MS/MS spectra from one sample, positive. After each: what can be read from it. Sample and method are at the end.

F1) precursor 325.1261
MAJOR [> 30 %]: 181.0499 [C9H9O4+]; 325.1257 [C14H22NaO7+ (precursor)]
MODERATE [10–30 %]: 81.0338 [C5H5O+]; 307.1511
MINOR [≤ 10 %]: 52.0706; 99.0433 [C5H7O2+]; 105.0420; 279.8614
Which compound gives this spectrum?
Best ion formula, uncertain: C14H22NaO7+. Estimated probability 0.51. Elutes at 1.3 min.
Possible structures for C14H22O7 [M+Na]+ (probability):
- [(2S,4S,5R)-2,5-di(propanoyloxy)oxan-4-yl] propanoate, CCC(=O)OC1CC(OC(=O)CC)C(OC(=O)CC)CO1 12%
- none of these 88%

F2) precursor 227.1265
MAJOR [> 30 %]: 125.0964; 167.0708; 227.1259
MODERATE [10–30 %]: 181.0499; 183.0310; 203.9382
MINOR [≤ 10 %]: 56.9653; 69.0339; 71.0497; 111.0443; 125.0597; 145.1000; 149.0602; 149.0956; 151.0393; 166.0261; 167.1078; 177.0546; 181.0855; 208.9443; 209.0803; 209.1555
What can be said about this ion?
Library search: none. No confident formula. Mass differences fit C2H6O to 181.0855. Fragments with one fitting formula: 167.0708 C9H11O3+, 125.0964 C8H13O+, 125.0597 C7H9O2+, 111.0443 C6H7O2+, 71.0497 C4H7O+, 69.0339 C4H5O+. Elutes at 1.4 min.

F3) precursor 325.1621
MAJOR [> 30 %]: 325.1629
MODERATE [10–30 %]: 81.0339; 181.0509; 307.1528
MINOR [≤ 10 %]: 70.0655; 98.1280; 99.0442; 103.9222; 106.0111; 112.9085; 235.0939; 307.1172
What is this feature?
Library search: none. No confident formula. Mass differences fit H2O to 307.1528. Fragments with one fitting formula: 99.0442 C5H7O2+, 81.0339 C5H5O+, 70.0655 C4H8N+. Commonly read as 70.0655 (proline immonium), though other structures fit. Elutes at 1.4 min.

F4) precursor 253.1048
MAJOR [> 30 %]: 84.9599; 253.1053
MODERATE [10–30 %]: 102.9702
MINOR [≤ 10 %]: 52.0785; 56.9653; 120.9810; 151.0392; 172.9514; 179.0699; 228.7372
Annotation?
Likely inorganic or metal-containing ion. Estimated probability 0.80. Elutes at 1.4 min.

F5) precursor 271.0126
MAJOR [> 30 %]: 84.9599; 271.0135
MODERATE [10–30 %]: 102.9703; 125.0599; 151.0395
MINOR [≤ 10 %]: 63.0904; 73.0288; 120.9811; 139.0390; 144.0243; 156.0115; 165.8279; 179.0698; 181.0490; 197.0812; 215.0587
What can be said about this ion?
Likely inorganic or metal-containing ion. Estimated probability 0.80. Elutes at 1.4 min.

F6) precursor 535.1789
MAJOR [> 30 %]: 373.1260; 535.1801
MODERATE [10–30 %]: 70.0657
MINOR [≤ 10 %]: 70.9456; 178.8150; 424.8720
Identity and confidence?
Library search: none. No confident formula. Mass differences fit C6H10O5 to 373.1260. Fragments with one fitting formula: 70.0657 C4H8N+. Commonly read as 70.0657 (proline immonium), though other structures fit. Elutes at 1.4 min.

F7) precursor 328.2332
MAJOR [> 30 %]: 89.0599 [C4H9O2+]; 133.0861 [C6H13O3+]; 283.1755 [C12H27O7+ loss of C2H7N]
MODERATE [10–30 %]: 177.1124 [C8H17O4+]
MINOR [≤ 10 %]: 87.0444; 107.0704; 151.0963; 195.1231 [C8H19O5+]; 219.8221; 221.1384; 239.1485 [C10H23O6+ loss of C4H11NO]; 243.0262; 328.2332 [C14H34NO7+ (precursor)]
Identity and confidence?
[M+NH4]+ of C14H30O7; best candidate, uncertain: CCOCCOCCOCCOCCOCCOCCO. Likely class: Organooxygen compounds. Estimated probability 0.63. Elutes at 1.4 min.
Possible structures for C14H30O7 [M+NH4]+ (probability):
- CCOCCOCCOCCOCCOCCOCCO 63%
- none of these 37%

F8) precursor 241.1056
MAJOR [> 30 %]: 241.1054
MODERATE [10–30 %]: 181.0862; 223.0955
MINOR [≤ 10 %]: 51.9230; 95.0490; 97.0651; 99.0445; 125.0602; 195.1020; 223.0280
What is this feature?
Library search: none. No confident formula. Mass differences fit H2O to 223.0955. Fragments with one fitting formula: 99.0445 C5H7O2+, 97.0651 C6H9O+, 95.0490 C6H7O+. Elutes at 1.5 min.

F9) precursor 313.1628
MAJOR [> 30 %]: 151.0392 [C8H7O3+]; 313.1628 [C14H26NaO6+ (precursor)]
MINOR [≤ 10 %]: 58.0815; 121.1471; 127.0388 [C6H7O3+]; 181.0840 [C8H14NaO3+]; 193.0849; 279.0420
What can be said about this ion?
Best ion formula, uncertain: C14H26NaO6+. A better scan would help confirm this. Estimated probability 0.71. Elutes at 1.5 min.

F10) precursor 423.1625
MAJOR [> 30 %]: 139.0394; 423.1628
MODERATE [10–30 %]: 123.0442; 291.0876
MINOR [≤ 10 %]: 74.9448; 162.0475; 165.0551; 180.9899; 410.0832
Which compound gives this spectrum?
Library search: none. No confident formula. Fragments with one fitting formula: 139.0394 C7H7O3+, 123.0442 C7H7O2+. Elutes at 1.5 min.

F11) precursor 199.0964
MAJOR [> 30 %]: 95.0493 [C6H7O+]; 140.0470 [C7H8O3+•]
MODERATE [10–30 %]: 93.0702 [C7H9+]; 111.0806 [C7H11O+ loss of C3H4O3]; 123.0442 [C7H7O2+ loss of C3H8O2]; 135.0805 [C9H11O+ loss of CH2O2 + H2O]; 139.0754 [C8H11O2+ loss of C2H4O2]; 155.0706 [C8H11O3+ loss of C2H4O]; 199.0964 [C10H15O4+ (precursor)]
MINOR [≤ 10 %]: 56.9654; 74.0969; 97.0650 [C6H9O+]; 99.0442 [C5H7O2+]; 107.0856; 121.0651; 139.0392 [C7H7O3+ loss of C3H8O]; 141.0546 [C7H9O3+ loss of C3H6O]; 153.0915 [C9H13O2+ loss of CH2O2]; 163.0753 [C10H11O2+ loss of 2 H2O]; 173.0487; 181.0498; 181.0858 [C10H13O3+ loss of H2O]
What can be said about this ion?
C10H15O4+; most likely C10H14O4 as [M+H]+. No structure assigned. A better scan would help confirm this. Estimated probability 0.78. Elutes at 1.5 min.

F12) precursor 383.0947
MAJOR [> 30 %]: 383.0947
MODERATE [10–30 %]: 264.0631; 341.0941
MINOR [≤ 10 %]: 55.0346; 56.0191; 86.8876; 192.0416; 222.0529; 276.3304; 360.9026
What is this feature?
Best ion formula, uncertain: C15H20NaO10+. A better scan would help confirm this. Elutes at 1.5 min.

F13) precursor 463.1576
MAJOR [> 30 %]: 205.0474 [C9H10NaO4+]; 463.1578 [C21H28NaO10+ (precursor)]
MODERATE [10–30 %]: 266.0757 [C11H15NaO6+•]
MINOR [≤ 10 %]: 74.0506; 164.1975; 182.1143; 217.9580; 217.9833; 291.1622; 359.8939
What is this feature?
Best ion formula, uncertain: C21H28NaO10+. Estimated probability 0.74. Elutes at 1.5 min.

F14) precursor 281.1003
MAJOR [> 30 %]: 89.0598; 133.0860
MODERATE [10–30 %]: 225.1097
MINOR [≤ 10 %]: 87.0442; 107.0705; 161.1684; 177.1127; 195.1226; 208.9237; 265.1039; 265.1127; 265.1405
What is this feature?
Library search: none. No confident formula. Fragments with one fitting formula: 133.0860 C6H13O3+, 89.0598 C4H9O2+. Commonly read as 133.0860 (polyethylene glycol unit), 89.0598 (polyethylene glycol unit), though other structures fit. Elutes at 1.5 min.

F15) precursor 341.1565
MAJOR [> 30 %]: 341.1577 [C15H26NaO7+ (precursor)]
MODERATE [10–30 %]: 323.1470 [C15H24NaO6+ loss of H2O]
MINOR [≤ 10 %]: 251.1253 [C12H20NaO4+ loss of C3H6O3]; 321.0395
Which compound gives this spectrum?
Best ion formula, uncertain: C15H26NaO7+. Estimated probability 0.51. Elutes at 1.5 min.

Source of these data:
Source: Homo sapiens
Mass spectrometer: Q Exactive
Preparation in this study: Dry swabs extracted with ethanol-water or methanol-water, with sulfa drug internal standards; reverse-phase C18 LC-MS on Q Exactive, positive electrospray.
Sample metadata: extract: methanol-water (4:1); treatment: bacteriophage therapy with antibiotics; clinical group: Staphylococcus aureus device infection; method: C18 reverse phase, positive ESI, Q Exactive; time: day 6; material: saliva swab
Data set: Bacteriophage
MassIVE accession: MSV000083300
